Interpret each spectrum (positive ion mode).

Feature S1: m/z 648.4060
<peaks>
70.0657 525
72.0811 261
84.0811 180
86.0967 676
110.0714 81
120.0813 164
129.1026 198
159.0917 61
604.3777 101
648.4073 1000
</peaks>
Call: Ion C30H55N7NaO7+, likely [M+Na]+ of C30H55N7O7; structure open. Likely class: Carboxylic acids and derivatives. Another ion of the same compound would help confirm this. RT = 232 s.
Assigned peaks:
- m/z 70.0657 C4H8N+
- m/z 72.0811 C4H10N+
- m/z 84.0811 C5H10N+
- m/z 86.0967 C5H12N+
- m/z 110.0714 C5H8N3+
- m/z 120.0813 C8H10N+
- m/z 159.0917 C10H11N2+
- m/z 604.3777 C28H51N7NaO6+ (C2H4O lost)
- m/z 648.4073 C30H55N7NaO7+ (precursor)

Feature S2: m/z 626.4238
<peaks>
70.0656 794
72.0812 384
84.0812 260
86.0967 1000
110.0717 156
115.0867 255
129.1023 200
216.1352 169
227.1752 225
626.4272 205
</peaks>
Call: Ion C30H56N7O7+, likely [M+H]+ of C30H55N7O7; structure open. Likely class: Carboxylic acids and derivatives. This scan alone may not settle the call. RT = 232 s.
Assigned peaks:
- m/z 70.0656 C4H8N+
- m/z 72.0812 C4H10N+
- m/z 84.0812 C5H10N+
- m/z 86.0967 C5H12N+
- m/z 110.0717 C5H8N3+
- m/z 115.0867 C5H11N2O+
- m/z 216.1352 C9H18N3O3+
- m/z 227.1752 C12H23N2O2+
- m/z 626.4272 C30H56N7O7+ (precursor)

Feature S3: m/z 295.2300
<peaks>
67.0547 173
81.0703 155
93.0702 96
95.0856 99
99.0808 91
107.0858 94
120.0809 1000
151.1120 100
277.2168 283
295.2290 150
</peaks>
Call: Small ions: 95.0856 C7H11+, 93.0702 C7H9+, 81.0703 C6H9+, 67.0547 C5H7+. RT = 233 s

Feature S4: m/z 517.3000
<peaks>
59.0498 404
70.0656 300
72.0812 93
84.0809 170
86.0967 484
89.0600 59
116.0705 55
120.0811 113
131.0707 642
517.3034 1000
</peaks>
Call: Small ions: 131.0707 C6H11O3+, 120.0811 C8H10N+, 116.0705 C5H10NO2+, 89.0600 C4H9O2+, 86.0967 C5H12N+, 84.0809 C5H10N+, 72.0812 C4H10N+, 70.0656 C4H8N+, 59.0498 C3H7O+. RT = 233 s

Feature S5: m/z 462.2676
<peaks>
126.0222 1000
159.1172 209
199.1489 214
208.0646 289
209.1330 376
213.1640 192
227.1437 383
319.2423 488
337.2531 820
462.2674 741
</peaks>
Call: Ion formula probably C26H40NO4S+. RT = 235 s.
Assigned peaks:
- m/z 126.0222 C2H8NO3S+
- m/z 159.1172 C12H15+
- m/z 199.1489 C15H19+
- m/z 208.0646 C7H14NO4S+
- m/z 209.1330 C16H17+
- m/z 213.1640 C16H21+
- m/z 227.1437 C16H19O+
- m/z 319.2423 C24H31+
- m/z 337.2531 C24H33O+
- m/z 462.2674 C26H40NO4S+ (precursor)

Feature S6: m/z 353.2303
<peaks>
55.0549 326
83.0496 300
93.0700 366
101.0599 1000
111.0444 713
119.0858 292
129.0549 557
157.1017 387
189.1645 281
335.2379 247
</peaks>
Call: Tentatively PGI2, CCCCCC(O)C=CC1C(O)CC2OC(=CCCCC(=O)O)CC21 or a related isomer (C20H32O5, [M+H]+). RT = 235 s.
Assigned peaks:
- m/z 55.0549 C4H7+
- m/z 83.0496 C5H7O+
- m/z 93.0700 C7H9+
- m/z 101.0599 C5H9O2+
- m/z 111.0444 C6H7O2+
- m/z 119.0858 C9H11+
- m/z 129.0549 C6H9O3+
- m/z 157.1017 C12H13+
- m/z 189.1645 C14H21+
Structure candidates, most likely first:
- 6-keto-PGF1a, CCCCCC(O)C=CC1C(O)CC(O)C1CC(=O)CCCCC(=O)O as [M+H-H2O]+: 0.30
- PGI2, CCCCCC(O)C=CC1C(O)CC2OC(=CCCCC(=O)O)CC21 as [M+H]+: 0.19
- something else: 0.51

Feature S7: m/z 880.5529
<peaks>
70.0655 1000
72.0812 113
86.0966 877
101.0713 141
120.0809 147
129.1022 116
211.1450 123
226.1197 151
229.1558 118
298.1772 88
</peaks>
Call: Ion formula probably C42H74N9O11+. This scan alone may not settle the call. RT = 238 s.
Assigned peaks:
- m/z 70.0655 C4H8N+
- m/z 72.0812 C4H10N+
- m/z 86.0966 C5H12N+
- m/z 101.0713 C4H9N2O+
- m/z 120.0809 C8H10N+
- m/z 211.1450 C11H19N2O2+
- m/z 226.1197 C10H16N3O3+
- m/z 229.1558 C11H21N2O3+

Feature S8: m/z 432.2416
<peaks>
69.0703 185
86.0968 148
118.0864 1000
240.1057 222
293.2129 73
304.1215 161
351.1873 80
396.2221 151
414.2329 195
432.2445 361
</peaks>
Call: Ion formula probably C21H38NO6S+. This scan alone may not settle the call. RT = 239 s.
Assigned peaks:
- m/z 69.0703 C5H9+
- m/z 86.0968 C5H12N+
- m/z 118.0864 C5H12NO2+
- m/z 240.1057 C12H18NO2S+
- m/z 293.2129 C18H29O3+
- m/z 304.1215 C13H22NO5S+
- m/z 396.2221 C21H34NO4S+ (2 H2O lost)
- m/z 414.2329 C21H36NO5S+ (H2O lost)
- m/z 432.2445 C21H38NO6S+ (precursor)

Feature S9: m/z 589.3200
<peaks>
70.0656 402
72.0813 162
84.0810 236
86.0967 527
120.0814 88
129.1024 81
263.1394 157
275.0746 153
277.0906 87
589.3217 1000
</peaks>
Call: Small ions: 120.0814 C8H10N+, 86.0967 C5H12N+, 84.0810 C5H10N+, 72.0813 C4H10N+, 70.0656 C4H8N+. RT = 239 s

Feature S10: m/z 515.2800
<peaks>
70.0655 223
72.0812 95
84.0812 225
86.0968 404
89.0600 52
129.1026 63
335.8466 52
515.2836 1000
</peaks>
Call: Small ions: 89.0600 C4H9O2+, 86.0968 C5H12N+, 84.0812 C5H10N+, 72.0812 C4H10N+, 70.0655 C4H8N+. Ranked ion formulas (unconfirmed): C21H43N2O12+ (score 0.14, explains 91%). RT = 239 s

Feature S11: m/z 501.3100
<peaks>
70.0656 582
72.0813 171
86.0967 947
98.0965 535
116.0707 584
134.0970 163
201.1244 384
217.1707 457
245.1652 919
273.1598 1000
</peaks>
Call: Small ions: 134.0970 C9H12N+, 116.0707 C5H10NO2+, 98.0965 C6H12N+, 86.0967 C5H12N+, 72.0813 C4H10N+, 70.0656 C4H8N+. RT = 240 s

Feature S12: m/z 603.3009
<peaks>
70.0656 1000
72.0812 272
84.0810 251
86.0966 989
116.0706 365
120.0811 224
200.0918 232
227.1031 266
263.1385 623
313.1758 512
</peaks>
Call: Ion C30H43N4O9+, likely [M+H]+ of C30H42N4O9; structure open. This scan alone may not settle the call. RT = 242 s.
Assigned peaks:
- m/z 70.0656 C4H8N+
- m/z 72.0812 C4H10N+
- m/z 84.0810 C5H10N+
- m/z 86.0966 C5H12N+
- m/z 116.0706 C5H10NO2+
- m/z 120.0811 C8H10N+
- m/z 200.0918 C9H14NO4+
- m/z 227.1031 C10H15N2O4+
- m/z 263.1385 C14H19N2O3+
- m/z 313.1758 C15H25N2O5+

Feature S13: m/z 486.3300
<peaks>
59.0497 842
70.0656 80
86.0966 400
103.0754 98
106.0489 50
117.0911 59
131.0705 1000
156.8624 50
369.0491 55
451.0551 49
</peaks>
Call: Ion C23H44N5O6+, likely [M+H]+ of C23H43N5O6; structure open. This scan alone may not settle the call. RT = 245 s.
Assigned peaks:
- m/z 59.0497 C3H7O+
- m/z 70.0656 C4H8N+
- m/z 86.0966 C5H12N+
- m/z 103.0754 C5H11O2+
- m/z 117.0911 C6H13O2+
- m/z 131.0705 C6H11O3+

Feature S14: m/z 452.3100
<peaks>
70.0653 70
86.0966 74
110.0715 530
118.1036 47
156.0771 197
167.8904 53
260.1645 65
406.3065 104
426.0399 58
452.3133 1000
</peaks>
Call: Ion formula probably C24H42N3O5+. RT = 246 s.
Assigned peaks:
- m/z 70.0653 C4H8N+
- m/z 86.0966 C5H12N+
- m/z 110.0715 C5H8N3+
- m/z 156.0771 C6H10N3O2+
- m/z 260.1645 C16H22NO2+
- m/z 406.3065 C23H40N3O3+ (CH2O2 lost)
- m/z 452.3133 C24H42N3O5+ (precursor)
Structure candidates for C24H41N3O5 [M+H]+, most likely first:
- O=C(O)CCCCCCCCCCCCCCCCC(=O)NC(Cc1cnc[nH]1)C(=O)O (in silico): 0.21
- something else: 0.79

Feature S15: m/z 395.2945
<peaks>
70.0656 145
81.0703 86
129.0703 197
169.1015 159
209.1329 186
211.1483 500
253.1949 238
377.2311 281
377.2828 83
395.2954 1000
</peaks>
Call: Small ions: 169.1015 C13H13+, 129.0703 C10H9+, 81.0703 C6H9+, 70.0656 C4H8N+. RT = 247 s

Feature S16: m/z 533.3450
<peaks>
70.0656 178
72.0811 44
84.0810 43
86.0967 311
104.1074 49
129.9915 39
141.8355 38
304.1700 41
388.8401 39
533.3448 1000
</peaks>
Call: Small ions: 104.1074 C5H14NO+, 86.0967 C5H12N+, 84.0810 C5H10N+, 72.0811 C4H10N+, 70.0656 C4H8N+. RT = 247 s

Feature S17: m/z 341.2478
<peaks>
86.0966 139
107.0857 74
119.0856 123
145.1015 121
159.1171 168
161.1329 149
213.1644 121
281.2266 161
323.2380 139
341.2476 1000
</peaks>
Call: Losses from the precursor: H2O to 323.2380, C2H4O2 to 281.2266. Small ions: 161.1329 C12H17+, 159.1171 C12H15+, 145.1015 C11H13+, 119.0856 C9H11+, 107.0857 C8H11+, 86.0966 C5H12N+. RT = 247 s

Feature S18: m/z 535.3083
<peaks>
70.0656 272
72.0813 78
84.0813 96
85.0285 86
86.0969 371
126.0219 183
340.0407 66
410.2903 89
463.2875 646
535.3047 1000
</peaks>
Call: Small ions: 86.0969 C5H12N+, 85.0285 C4H5O2+, 84.0813 C5H10N+, 72.0813 C4H10N+, 70.0656 C4H8N+. RT = 248 s

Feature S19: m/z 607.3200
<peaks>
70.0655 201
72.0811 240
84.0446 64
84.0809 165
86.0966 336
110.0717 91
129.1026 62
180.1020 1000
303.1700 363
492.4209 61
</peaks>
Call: Small ions: 110.0717 C5H8N3+, 86.0966 C5H12N+, 84.0809 C5H10N+, 84.0446 C4H6NO+, 72.0811 C4H10N+, 70.0655 C4H8N+. RT = 249 s

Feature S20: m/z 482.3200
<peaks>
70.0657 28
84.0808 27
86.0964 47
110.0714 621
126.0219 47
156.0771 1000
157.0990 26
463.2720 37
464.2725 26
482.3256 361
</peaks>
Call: Small ions: 156.0771 C6H10N3O2+, 110.0714 C5H8N3+. RT = 250 s

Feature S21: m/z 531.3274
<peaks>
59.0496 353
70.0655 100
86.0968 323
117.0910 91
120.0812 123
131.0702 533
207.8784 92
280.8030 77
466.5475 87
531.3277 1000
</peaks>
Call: Ranked ion formulas (unconfirmed): C26H47N2O9+ (score 0.63, explains 72%). Under C26H47N2O9+: peaks explained: 131.0702 C6H11O3+, 120.0812 C8H10N+, 117.0910 C6H13O2+, 86.0968 C5H12N+, 70.0655 C4H8N+, 59.0496 C3H7O+. RT = 251 s

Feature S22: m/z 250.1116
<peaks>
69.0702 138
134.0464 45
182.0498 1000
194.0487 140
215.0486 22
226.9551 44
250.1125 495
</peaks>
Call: [M+H]+ of C11H15N5S; best candidate, uncertain: N-(3-methylbut-2-enyl)-2-methylsulfanyl-7H-purin-6-amine, CSc1nc(NCC=C(C)C)c2[nH]cnc2n1. RT = 252 s.
Assigned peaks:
- m/z 69.0702 C5H9+
- m/z 134.0464 C5H4N5+
- m/z 182.0498 C6H8N5S+ (C5H8 lost)
- m/z 250.1125 C11H16N5S+ (precursor)
Structure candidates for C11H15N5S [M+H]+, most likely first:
- N-(3-methylbut-2-enyl)-2-methylsulfanyl-7H-purin-6-amine, CSc1nc(NCC=C(C)C)c2[nH]cnc2n1: 0.58
- something else: 0.42

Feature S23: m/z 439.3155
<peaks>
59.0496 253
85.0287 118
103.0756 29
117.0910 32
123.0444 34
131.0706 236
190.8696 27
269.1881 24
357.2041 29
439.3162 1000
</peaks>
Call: Small ions: 131.0706 C6H11O3+, 123.0444 C7H7O2+, 117.0910 C6H13O2+, 103.0756 C5H11O2+, 85.0287 C4H5O2+, 59.0496 C3H7O+. Ranked ion formulas (unconfirmed): C24H43N2O5+ (score 0.29, explains 75%). RT = 253 s

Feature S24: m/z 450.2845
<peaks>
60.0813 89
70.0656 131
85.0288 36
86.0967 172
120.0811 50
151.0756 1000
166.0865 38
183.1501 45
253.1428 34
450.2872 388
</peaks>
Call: Ion formula probably C25H40NO6+. RT = 254 s.
Assigned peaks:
- m/z 60.0813 C3H10N+
- m/z 70.0656 C4H8N+
- m/z 86.0967 C5H12N+
- m/z 120.0811 C8H10N+
- m/z 151.0756 C9H11O2+
- m/z 450.2872 C25H40NO6+ (precursor)

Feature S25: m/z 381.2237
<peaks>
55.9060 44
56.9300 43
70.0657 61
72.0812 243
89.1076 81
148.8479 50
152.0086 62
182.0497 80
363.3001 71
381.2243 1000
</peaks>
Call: Small ions: 89.1076 C4H13N2+, 72.0812 C4H10N+, 70.0657 C4H8N+. RT = 255 s

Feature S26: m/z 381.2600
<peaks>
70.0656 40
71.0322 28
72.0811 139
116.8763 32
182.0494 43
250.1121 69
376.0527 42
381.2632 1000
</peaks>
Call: Small ions: 72.0811 C4H10N+, 70.0656 C4H8N+. RT = 255 s

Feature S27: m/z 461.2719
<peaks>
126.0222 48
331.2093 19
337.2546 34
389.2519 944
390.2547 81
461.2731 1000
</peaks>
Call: Ion C21H42NaO9+, likely [M+Na]+ of C21H42O9; structure open. This scan alone may not settle the call. RT = 256 s.
Assigned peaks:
- m/z 389.2519 C18H38NaO7+ (C3H4O2 lost)
- m/z 461.2731 C21H42NaO9+ (precursor)
Structure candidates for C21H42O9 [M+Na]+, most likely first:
- CCCCCCOCCOCCOCCOCCOCCOCCOCCC(=O)O: 0.35
- CC(O)COC(C)COC(C)COC(C)COC(C)COC(C)COCCC(=O)O: 0.15
- something else: 0.50

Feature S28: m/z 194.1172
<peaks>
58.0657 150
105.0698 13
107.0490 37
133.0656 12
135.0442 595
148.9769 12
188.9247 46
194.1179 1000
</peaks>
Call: [M]+ of C11H16NO2; best candidate, uncertain: (4-carboxyphenyl)methyl-trimethylazanium, C[N+](C)(C)Cc1ccc(C(=O)O)cc1. RT = 258 s.
Assigned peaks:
- m/z 58.0657 C3H8N+
- m/z 107.0490 C7H7O+ (C4H9NO lost)
- m/z 135.0442 C8H7O2+ (C3H9N lost)
- m/z 194.1179 C11H16NO2+ (precursor)
Structure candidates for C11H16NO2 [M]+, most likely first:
- (4-carboxyphenyl)methyl-trimethylazanium, C[N+](C)(C)Cc1ccc(C(=O)O)cc1: 0.57
- (3-carboxyphenyl)methyl-trimethylazanium, C[N+](C)(C)Cc1cccc(C(=O)O)c1: 0.06
- something else: 0.37

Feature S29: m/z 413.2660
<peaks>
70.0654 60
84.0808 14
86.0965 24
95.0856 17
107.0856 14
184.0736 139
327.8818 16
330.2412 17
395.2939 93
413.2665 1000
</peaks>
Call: Small ions: 107.0856 C8H11+, 95.0856 C7H11+, 86.0965 C5H12N+, 84.0808 C5H10N+, 70.0654 C4H8N+. RT = 259 s

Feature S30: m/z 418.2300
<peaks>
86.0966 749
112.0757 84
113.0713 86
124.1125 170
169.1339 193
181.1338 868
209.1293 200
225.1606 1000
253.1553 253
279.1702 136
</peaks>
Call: Small ions: 169.1339 C9H17N2O+, 124.1125 C8H14N+, 113.0713 C5H9N2O+, 112.0757 C6H10NO+, 86.0966 C5H12N+. Ranked ion formulas (unconfirmed): C17H32N5O7+ (score 0.19, explains 90%). RT = 259 s

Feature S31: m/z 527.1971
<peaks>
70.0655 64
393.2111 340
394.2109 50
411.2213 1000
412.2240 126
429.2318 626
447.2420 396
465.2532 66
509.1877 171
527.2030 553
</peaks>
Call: Losses from the precursor: H2O to 509.1877, SO3 to 447.2420. Small ions: 70.0655 C4H8N+. RT = 259 s

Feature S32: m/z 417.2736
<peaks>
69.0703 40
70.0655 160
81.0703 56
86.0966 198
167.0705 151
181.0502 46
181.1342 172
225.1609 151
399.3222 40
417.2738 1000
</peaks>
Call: Ion C22H38N2NaO4+, likely [M+Na]+ of C22H38N2O4; structure open. Another ion of the same compound would help confirm this. RT = 261 s.
Assigned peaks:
- m/z 69.0703 C5H9+
- m/z 70.0655 C4H8N+
- m/z 81.0703 C6H9+
- m/z 86.0966 C5H12N+
- m/z 167.0705 C9H11O3+
- m/z 181.0502 C9H9O4+
- m/z 181.1342 C10H17N2O+
- m/z 417.2738 C22H38N2NaO4+ (precursor)

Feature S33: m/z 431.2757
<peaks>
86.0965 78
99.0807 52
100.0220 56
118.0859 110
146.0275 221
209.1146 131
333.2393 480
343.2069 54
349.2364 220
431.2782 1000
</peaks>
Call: Small ions: 118.0859 C5H12NO2+, 99.0807 C6H11O+, 86.0965 C5H12N+. RT = 262 s

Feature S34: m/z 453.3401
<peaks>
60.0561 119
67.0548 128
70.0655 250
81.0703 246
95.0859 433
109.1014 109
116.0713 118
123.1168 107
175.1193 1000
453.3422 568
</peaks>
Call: Small ions: 123.1168 C9H15+, 116.0713 C5H10NO2+, 109.1014 C8H13+, 95.0859 C7H11+, 81.0703 C6H9+, 70.0655 C4H8N+, 67.0548 C5H7+. RT = 263 s

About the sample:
Sample origin: Mus musculus
Acquired on: Q Exactive
Preparation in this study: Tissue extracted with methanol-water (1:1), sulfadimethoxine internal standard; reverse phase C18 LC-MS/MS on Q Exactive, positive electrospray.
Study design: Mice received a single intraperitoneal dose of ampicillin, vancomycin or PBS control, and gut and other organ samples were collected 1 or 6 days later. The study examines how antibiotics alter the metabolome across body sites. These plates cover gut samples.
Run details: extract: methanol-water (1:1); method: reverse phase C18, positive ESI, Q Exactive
Title: ABX 3D Mouse Plates 1-16
Tags: 3DMouse
